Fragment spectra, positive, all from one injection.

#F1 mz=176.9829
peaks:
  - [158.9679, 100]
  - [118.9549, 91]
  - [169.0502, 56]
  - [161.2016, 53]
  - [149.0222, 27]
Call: Reads as inorganic or metal-containing ion. A better scan would help confirm this. Confidence 0.70. RT = 302 s

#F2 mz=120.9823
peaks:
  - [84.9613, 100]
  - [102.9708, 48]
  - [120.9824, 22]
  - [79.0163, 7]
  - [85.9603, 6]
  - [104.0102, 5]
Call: Reads as inorganic or metal-containing ion. A better scan would help confirm this. Confidence 0.64. RT = 309 s

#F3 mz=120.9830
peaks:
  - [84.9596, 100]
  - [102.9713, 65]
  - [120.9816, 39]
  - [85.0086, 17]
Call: Reads as inorganic or metal-containing ion. A better scan would help confirm this. Confidence 0.69. RT = 310 s

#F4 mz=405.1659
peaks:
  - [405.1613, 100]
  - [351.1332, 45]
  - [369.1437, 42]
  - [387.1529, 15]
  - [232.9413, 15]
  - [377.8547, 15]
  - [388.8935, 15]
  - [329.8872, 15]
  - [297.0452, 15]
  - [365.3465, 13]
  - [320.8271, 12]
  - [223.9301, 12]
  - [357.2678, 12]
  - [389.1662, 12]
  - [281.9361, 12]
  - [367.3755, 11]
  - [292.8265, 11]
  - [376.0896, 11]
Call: Neutral losses: H2O to 387.1529, 2 H2O to 369.1437, 3 H2O to 351.1332. Candidate ion formulas, none certain: C20H25N2O7+ 0.35. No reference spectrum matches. RT = 350 s

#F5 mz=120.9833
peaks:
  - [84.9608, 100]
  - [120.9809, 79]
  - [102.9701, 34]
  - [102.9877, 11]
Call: Reads as inorganic or metal-containing ion. A better scan would help confirm this. Confidence 0.74. RT = 302 s

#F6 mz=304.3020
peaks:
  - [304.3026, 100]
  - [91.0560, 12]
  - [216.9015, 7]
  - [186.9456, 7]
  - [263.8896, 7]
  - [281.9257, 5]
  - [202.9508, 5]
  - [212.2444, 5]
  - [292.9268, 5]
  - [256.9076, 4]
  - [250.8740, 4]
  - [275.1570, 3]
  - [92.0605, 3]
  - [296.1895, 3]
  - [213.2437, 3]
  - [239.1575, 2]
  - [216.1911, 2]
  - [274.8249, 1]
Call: Ion formula C21H38N+; adduct and structure open. A better scan would help confirm this. RT = 342 s

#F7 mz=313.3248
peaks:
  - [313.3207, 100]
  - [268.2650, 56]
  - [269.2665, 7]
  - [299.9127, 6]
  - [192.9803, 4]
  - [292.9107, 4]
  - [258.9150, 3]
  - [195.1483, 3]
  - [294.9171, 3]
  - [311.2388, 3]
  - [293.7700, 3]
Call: Neutral losses: C2H7N to 268.2650. Tentative composition C19H41N2O+. A better scan would help confirm this. Confidence 0.67. RT = 320 s.
Candidates for C19H40N2O [M+H]+, with the chance of each: N-[3-(dimethylamino)propyl]tetradecanamide, CCCCCCCCCCCCCC(=O)NCCCN(C)C, p=12%; N-[2-(dimethylamino)ethyl]pentadecanamide, CCCCCCCCCCCCCCC(=O)NCCN(C)C, p=6%; not listed, p=82%

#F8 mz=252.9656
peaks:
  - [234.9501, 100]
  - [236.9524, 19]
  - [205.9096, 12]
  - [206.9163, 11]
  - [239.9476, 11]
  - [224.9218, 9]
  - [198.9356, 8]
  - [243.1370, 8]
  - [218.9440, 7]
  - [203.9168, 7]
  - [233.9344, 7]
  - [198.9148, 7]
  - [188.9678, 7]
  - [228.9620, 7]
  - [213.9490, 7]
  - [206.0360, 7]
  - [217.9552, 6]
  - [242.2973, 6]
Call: Reads as inorganic or metal-containing ion. A better scan would help confirm this. Confidence 0.67. RT = 302 s

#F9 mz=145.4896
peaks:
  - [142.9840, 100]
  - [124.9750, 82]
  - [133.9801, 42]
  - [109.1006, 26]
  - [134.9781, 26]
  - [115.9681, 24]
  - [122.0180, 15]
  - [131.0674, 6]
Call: Reads as inorganic or metal-containing ion. Confidence 0.80. RT = 297 s

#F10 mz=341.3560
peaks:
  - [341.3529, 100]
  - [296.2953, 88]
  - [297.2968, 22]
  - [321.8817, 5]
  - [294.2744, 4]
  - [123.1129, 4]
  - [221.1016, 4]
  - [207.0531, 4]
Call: C21H45N2O+; most likely C21H44N2O as [M+H]+. No structure assigned. A better scan would help confirm this. Confidence 0.78. RT = 355 s.
Candidates for C21H44N2O [M+H]+, with the chance of each: N-[3-(dimethylamino)propyl]hexadecanamide, CCCCCCCCCCCCCCCC(=O)NCCCN(C)C, p=32%; N-[2-(dimethylamino)ethyl]heptadecanamide, CCCCCCCCCCCCCCCCC(=O)NCCN(C)C, p=4%; not listed, p=64%

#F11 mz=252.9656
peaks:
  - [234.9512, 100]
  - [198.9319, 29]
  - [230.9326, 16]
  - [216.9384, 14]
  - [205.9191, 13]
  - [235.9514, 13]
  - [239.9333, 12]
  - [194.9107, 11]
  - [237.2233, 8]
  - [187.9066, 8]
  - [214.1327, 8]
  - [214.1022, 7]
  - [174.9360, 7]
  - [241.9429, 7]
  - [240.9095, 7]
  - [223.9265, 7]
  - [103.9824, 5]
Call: Reads as inorganic or metal-containing ion. A better scan would help confirm this. Confidence 0.75. RT = 296 s

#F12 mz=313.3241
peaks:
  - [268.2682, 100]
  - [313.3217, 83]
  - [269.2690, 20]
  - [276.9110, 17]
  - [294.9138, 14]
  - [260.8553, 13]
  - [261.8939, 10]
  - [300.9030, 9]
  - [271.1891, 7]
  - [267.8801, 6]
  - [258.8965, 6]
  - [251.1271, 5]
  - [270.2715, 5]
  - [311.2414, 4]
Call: Neutral losses: C2H7N to 268.2682. Tentative composition C19H41N2O+. A better scan would help confirm this. Some main peaks are unassigned, so the spectrum may be mixed. RT = 322 s

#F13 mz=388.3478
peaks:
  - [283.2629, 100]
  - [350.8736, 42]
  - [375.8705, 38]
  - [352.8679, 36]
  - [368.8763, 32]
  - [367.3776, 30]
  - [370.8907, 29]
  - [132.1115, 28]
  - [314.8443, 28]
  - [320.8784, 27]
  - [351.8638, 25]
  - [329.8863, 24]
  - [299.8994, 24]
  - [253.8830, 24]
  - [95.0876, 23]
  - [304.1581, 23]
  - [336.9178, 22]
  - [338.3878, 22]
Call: No confident formula. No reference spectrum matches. RT = 360 s

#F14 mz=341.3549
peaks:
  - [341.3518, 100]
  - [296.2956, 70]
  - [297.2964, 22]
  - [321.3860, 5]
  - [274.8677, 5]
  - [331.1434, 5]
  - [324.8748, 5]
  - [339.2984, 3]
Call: Neutral losses: C2H7N to 296.2956. C21H45N2O+; most likely C21H44N2O as [M+H]+. No structure assigned. A better scan would help confirm this. Confidence 0.88. RT = 359 s.
Candidates for C21H44N2O [M+H]+, with the chance of each: N-[3-(dimethylamino)propyl]hexadecanamide, CCCCCCCCCCCCCCCC(=O)NCCCN(C)C, p=36%; N-[2-(dimethylamino)ethyl]heptadecanamide, CCCCCCCCCCCCCCCCC(=O)NCCN(C)C, p=4%; not listed, p=60%

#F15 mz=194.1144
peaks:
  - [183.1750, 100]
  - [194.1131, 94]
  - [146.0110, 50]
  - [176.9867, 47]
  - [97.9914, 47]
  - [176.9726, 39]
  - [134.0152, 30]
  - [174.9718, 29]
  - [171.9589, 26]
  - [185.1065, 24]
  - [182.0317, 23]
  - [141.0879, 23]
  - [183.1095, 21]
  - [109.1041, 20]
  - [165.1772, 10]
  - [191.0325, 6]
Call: Reads as inorganic or metal-containing ion. A better scan would help confirm this. Confidence 0.71. RT = 344 s

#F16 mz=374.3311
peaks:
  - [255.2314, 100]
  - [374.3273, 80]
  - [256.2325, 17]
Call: Tentative composition C21H44NO4+. A better scan would help confirm this. Confidence 0.80. RT = 330 s

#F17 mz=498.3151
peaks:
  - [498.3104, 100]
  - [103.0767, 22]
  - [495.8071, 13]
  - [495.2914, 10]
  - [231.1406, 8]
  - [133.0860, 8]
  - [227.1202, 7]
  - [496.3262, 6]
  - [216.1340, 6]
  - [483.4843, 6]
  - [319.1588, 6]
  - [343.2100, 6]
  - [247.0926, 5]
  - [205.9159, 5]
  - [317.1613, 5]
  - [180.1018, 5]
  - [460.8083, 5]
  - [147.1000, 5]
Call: No confident formula. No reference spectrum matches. RT = 321 s

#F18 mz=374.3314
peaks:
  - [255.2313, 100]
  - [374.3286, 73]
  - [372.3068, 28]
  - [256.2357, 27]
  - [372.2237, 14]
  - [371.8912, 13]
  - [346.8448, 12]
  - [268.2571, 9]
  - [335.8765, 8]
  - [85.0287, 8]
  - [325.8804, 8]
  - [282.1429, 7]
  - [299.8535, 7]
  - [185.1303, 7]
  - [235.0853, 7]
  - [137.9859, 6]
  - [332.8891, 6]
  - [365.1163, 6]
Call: Tentative composition C21H44NO4+. A better scan would help confirm this. Confidence 0.85. RT = 333 s

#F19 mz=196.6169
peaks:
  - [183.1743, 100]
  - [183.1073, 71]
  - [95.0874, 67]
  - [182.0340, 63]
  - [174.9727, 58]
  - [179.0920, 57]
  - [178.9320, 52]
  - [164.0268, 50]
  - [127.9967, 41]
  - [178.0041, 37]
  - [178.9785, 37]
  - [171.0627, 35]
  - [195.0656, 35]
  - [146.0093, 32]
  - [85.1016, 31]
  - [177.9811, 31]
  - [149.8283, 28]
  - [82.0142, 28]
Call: No confident formula. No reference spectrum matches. RT = 346 s

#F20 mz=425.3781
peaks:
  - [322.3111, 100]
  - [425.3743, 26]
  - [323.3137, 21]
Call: Tentatively CCCCCCCCC=CCCCCCCCC(=O)NCCC[N+](C)(C)CC(=O)[O-] or a related isomer (C25H48N2O3, [M+H]+). Confidence 0.69. RT = 361 s.
Candidates for C25H48N2O3 [M+H]+, with the chance of each: CCCCCCCCC=CCCCCCCCC(=O)NCCC[N+](C)(C)CC(=O)[O-], p=69%; not listed, p=31%

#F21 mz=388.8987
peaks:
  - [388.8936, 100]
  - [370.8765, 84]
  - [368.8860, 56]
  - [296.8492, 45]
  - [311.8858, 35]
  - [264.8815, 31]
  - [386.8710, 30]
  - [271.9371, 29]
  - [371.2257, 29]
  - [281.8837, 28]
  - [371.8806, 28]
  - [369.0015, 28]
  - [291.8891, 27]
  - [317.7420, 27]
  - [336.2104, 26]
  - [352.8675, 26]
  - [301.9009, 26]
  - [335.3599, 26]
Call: No confident formula. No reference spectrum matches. RT = 301 s

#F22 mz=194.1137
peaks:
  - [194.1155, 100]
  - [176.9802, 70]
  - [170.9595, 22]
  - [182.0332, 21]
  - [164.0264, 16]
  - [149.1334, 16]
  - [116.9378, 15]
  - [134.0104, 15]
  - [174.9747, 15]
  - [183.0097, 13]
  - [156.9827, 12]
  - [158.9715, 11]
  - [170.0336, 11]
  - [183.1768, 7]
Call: Reads as inorganic or metal-containing ion. A better scan would help confirm this. Confidence 0.78. RT = 347 s

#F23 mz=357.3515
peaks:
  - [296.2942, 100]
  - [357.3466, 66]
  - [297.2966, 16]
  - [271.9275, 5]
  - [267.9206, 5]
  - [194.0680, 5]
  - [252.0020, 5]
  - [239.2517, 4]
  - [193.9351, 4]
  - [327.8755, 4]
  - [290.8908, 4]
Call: C21H45N2O2+; most likely C21H44N2O2 as [M+H]+. No structure assigned. A better scan would help confirm this. Confidence 0.78. RT = 351 s.
Candidates for C21H44N2O2 [M+H]+, with the chance of each: 3-(hexadecanoylamino)-N,N-dimethylpropan-1-amine oxide, CCCCCCCCCCCCCCCC(=O)NCCC[N+](C)(C)[O-], p=44%; not listed, p=56%

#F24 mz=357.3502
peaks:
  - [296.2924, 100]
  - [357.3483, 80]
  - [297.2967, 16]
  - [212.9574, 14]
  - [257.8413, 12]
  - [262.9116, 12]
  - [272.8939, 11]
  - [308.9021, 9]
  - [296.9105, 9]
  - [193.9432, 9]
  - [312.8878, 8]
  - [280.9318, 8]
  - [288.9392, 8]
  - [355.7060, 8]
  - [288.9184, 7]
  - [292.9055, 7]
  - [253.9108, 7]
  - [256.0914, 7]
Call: C21H45N2O2+; most likely C21H44N2O2 as [M+H]+. No structure assigned. A better scan would help confirm this. Confidence 0.87. RT = 355 s.
Candidates for C21H44N2O2 [M+H]+, with the chance of each: 3-(hexadecanoylamino)-N,N-dimethylpropan-1-amine oxide, CCCCCCCCCCCCCCCC(=O)NCCC[N+](C)(C)[O-], p=39%; N-[3-(2-hydroxyethylamino)propyl]hexadecanamide, CCCCCCCCCCCCCCCC(=O)NCCCNCCO, p=3%; N-[2-(2-hydroxyethylamino)ethyl]heptadecanamide, CCCCCCCCCCCCCCCCC(=O)NCCNCCO, p=3%; not listed, p=55%

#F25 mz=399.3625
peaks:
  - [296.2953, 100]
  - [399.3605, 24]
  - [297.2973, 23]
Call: [M+H]+ of C23H46N2O3; probably pendecamaine, CCCCCCCCCCCCCCCC(=O)NCCC[N+](C)(C)CC(=O)[O-] or a near isomer. A better scan would help confirm this. Confidence 0.75. RT = 352 s.
Candidates for C23H46N2O3 [M+H]+, with the chance of each: pendecamaine, CCCCCCCCCCCCCCCC(=O)NCCC[N+](C)(C)CC(=O)[O-], p=75%; not listed, p=25%

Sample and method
Species: Homo sapiens
MS platform: maXis
Preparation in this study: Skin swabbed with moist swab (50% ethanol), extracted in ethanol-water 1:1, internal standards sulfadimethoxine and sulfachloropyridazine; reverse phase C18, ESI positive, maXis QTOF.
Method: C18 reverse phase, ESI positive, maXis
Extract: ethanol-water 1:1
Material: facial skin swab
Clinical group: healthy
Project: Shiseido skin samples
